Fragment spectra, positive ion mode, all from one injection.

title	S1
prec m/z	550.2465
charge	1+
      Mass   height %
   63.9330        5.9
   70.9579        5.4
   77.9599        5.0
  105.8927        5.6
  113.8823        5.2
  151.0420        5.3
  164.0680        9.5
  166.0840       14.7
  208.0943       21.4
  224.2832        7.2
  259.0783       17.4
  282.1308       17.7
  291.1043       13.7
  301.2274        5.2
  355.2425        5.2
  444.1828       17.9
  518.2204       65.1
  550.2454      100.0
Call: Losses from the precursor: CH4O to 518.2204. Formula candidates: C28H40NO8S+ (71% of fragment height). Retention 1.6 min.

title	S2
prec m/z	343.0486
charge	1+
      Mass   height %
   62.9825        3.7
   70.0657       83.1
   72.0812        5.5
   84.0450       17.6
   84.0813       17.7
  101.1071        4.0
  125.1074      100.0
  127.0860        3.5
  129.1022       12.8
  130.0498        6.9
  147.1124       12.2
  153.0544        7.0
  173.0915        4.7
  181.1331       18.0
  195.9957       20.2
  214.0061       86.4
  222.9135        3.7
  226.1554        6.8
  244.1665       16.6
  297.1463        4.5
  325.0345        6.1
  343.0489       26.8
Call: Losses from the precursor: C5H7NO3 to 214.0061. Fragments with one fitting formula: 153.0544 C8H9O3+, 130.0498 C5H8NO3+, 129.1022 C6H13N2O+, 125.1074 C7H13N2+, 72.0812 C4H10N+. Retention 1.0 min.

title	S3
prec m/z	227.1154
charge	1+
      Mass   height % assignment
   70.0657       35.1   C4H8N+
   84.0448       63.7  C4H6NO+
   84.0812       16.1  C5H10N+
  100.0758        4.6 C5H10NO+
  110.0965        5.9  C7H12N+
  116.0708       75.5 C5H10NO2+
  125.1074       17.9 C7H13N2+
  152.1069       13.6 C9H14NO+ loss of H6KNO
  158.0818        3.2
  167.1536        4.8
  181.0965        5.3
  181.1334      100.0
  184.1331       20.6
  195.1484        4.9
  198.9843        3.9
  209.0920        4.7
  222.0451        3.3
Call: Tentative composition C9H20KN2O2+. Another ion of the same compound would help confirm this. Retention 1.0 min.

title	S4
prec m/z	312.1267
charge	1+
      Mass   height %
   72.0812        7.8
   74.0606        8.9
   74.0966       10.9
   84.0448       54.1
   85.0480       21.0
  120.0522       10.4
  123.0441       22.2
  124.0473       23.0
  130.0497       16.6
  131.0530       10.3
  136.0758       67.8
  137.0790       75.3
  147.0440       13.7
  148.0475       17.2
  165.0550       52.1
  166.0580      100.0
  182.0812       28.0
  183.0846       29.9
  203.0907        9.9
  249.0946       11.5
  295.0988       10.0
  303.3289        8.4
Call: Likely Glutamyltyrosine, NC(CCC(=O)NC(Cc1ccc(O)cc1)C(=O)O)C(=O)O (C14H18N2O6, [M+H]+). The selected precursor is its M+1 isotope peak. Retention 1.9 min.

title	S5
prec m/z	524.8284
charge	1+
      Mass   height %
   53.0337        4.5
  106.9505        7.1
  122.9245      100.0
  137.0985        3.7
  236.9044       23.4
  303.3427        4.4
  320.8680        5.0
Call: Likely inorganic or metal-containing ion. Retention 0.9 min.

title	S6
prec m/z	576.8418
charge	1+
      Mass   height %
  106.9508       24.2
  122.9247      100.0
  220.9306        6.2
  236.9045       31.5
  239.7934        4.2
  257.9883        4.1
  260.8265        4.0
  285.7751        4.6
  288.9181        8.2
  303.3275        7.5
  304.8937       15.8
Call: Likely inorganic or metal-containing ion. Retention 0.9 min.

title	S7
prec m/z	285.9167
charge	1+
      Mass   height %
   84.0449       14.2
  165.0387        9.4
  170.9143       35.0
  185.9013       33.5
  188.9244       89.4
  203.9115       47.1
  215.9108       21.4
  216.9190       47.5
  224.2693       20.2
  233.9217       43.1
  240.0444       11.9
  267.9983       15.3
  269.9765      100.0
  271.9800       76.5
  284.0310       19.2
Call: Likely inorganic or metal-containing ion. Retention 1.1 min.

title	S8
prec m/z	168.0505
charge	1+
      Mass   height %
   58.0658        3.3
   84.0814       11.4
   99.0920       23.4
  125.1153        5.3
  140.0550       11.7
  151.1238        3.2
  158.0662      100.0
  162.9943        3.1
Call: Losses from the precursor: CO to 140.0550. Retention 0.8 min.

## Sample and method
Source: Synechococcus elongatus
Mass spectrometer: Q Exactive HF
Preparation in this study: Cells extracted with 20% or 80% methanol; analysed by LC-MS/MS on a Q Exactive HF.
Genotype: cutA knockout
Extract: 20% methanol
Strain: PCC 7942
Study: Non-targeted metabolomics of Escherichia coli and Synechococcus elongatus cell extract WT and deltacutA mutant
Keywords: CutA, PII-like
